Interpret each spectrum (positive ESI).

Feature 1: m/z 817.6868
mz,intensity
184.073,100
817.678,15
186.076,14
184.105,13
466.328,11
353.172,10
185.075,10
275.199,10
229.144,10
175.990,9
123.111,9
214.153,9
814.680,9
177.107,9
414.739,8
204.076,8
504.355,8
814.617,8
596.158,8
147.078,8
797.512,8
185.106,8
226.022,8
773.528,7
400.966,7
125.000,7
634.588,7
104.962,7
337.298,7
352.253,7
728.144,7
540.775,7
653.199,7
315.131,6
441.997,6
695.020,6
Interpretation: Ion formula probably C46H94N2O7P+. This scan alone may not settle the call. Confidence 0.70. Retention time: 7.0 min.
Assigned peaks: 817.678 = C46H94N2O7P+ (precursor) | 466.328 = C23H49NO6P+ | 275.199 = C18H27O2+ | 186.076 = C8H12NO4+ | 125.000 = C2H6O4P+

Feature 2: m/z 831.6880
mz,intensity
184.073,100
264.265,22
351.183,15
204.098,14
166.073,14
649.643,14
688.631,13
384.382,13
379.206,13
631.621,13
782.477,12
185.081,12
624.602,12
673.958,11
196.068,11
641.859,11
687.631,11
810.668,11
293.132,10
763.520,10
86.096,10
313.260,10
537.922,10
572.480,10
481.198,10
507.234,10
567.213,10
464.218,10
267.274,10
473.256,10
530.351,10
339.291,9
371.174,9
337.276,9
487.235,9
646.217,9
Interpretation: Tentatively the lipid SM 42:1;O3 (C47H95N2O7P, [M+H]+). This scan alone may not settle the call. Confidence 0.58. Retention time: 7.1 min.
Assigned peaks: 688.631 = C41H87NO4P+ (loss of C6H9NO3) | 572.480 = C33H67NO4P+ | 384.382 = C24H50NO2+ | 264.265 = C18H34N+ | 185.081 = C9H13O4+ | 86.096 = C5H12N+

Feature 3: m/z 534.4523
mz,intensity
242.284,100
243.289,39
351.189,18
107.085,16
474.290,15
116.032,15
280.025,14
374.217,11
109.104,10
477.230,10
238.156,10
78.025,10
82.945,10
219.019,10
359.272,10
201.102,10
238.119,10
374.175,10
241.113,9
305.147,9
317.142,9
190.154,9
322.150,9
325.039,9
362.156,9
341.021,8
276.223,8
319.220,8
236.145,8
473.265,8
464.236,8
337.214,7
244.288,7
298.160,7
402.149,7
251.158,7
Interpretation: Ion formula probably C33H60NO4+. Much of the strong signal is not assigned to this ion. Retention time: 7.2 min.

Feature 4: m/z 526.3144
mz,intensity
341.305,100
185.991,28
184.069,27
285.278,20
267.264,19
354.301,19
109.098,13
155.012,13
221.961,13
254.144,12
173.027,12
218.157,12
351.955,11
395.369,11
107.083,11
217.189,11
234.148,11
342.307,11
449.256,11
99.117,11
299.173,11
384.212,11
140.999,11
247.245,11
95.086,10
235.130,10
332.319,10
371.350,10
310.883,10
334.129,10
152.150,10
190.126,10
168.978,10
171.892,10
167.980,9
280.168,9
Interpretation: Tentatively the lipid LPS 18:0 (C24H48NO9P, [M+H]+). Confidence 0.58. Retention time: 7.2 min.
Assigned peaks: 384.212 = C16H35NO7P+ (loss of C8H14O2) | 371.350 = C23H47O3+ (loss of CH2NO6P) | 354.301 = C21H40NO3+ (loss of C3H9O6P) | 341.305 = C21H41O3+ (loss of C3H8NO6P) | 285.278 = C18H37O2+ | 235.130 = C14H19O3+ | 234.148 = C14H20NO2+ | 99.117 = C7H15+ | 95.086 = C7H11+

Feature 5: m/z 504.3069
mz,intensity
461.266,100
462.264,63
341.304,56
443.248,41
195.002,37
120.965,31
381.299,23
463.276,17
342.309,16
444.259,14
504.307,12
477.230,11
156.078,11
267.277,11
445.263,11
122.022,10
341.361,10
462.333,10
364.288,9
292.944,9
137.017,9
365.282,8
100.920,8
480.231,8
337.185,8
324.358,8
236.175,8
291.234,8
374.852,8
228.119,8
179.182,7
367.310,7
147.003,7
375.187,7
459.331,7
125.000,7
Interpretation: Tentatively the lipid LPE 18:0 (C23H48NO7P, [M+Na]+). Confidence 0.60. Retention time: 7.4 min.
Assigned peaks: 504.307 = C23H48NNaO7P+ (precursor) | 463.276 = C21H45NaO7P+ (loss of C2H3N) | 461.266 = C21H43NaO7P+ (loss of C2H5N) | 375.187 = C16H33NaO6P+ (loss of C7H15NO) | 365.282 = C19H42O4P+ (loss of C4H6NNaO3) | 341.304 = C21H41O3+ (loss of C2H7NNaO4P) | 228.119 = C9H19NNaO4+ | 195.002 = C3H9NaO6P+

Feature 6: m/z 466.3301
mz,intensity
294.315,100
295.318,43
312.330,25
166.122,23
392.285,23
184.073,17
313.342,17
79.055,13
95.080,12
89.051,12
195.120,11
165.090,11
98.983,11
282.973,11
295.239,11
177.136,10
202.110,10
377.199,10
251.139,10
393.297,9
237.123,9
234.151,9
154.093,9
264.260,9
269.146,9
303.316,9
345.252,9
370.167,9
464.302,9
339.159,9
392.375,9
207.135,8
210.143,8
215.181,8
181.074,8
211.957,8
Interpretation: Ion formula probably C23H49NO6P+. Confidence 0.86. Retention time: 7.6 min.
Assigned peaks: 345.252 = C19H38O3P+ (loss of C4H11NO3) | 295.239 = C15H36O3P+ (loss of C8H13NO3) | 294.315 = C20H40N+ (loss of C3H9O6P) | 251.139 = C11H24O4P+ | 237.123 = C10H22O4P+ | 207.135 = C13H19O2+ | 166.122 = C10H16NO+ | 165.090 = C10H13O2+ | 98.983 = H4O4P+

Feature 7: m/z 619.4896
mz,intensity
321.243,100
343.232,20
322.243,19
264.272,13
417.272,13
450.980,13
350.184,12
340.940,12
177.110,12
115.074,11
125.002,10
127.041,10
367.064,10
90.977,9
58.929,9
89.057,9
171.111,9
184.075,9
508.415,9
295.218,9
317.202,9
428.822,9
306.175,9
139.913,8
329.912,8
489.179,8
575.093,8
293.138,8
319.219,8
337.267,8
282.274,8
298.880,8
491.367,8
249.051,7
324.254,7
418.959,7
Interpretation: Ion formula probably C36H68NaO6+. This scan alone may not settle the call. Retention time: 7.8 min.

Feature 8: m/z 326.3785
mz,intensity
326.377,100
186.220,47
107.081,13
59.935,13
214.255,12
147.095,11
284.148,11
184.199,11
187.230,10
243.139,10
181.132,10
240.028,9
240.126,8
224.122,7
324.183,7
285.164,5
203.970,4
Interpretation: [M]+ of C22H48N; a weak lead is Didecyl-dimethylammonium, CCCCCCCCCC[N+](C)(C)CCCCCCCCCC or something close to it. Retention time: 7.8 min.

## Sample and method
Species named by the depositors: Homo sapiens
Acquired on: maXis
Preparation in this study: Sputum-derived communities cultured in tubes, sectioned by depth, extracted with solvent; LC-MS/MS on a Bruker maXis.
Sample metadata: treatment: untreated; material: sputum culture section
Data set: 3D WinCF Tubes
Keywords: cystic fibrosis
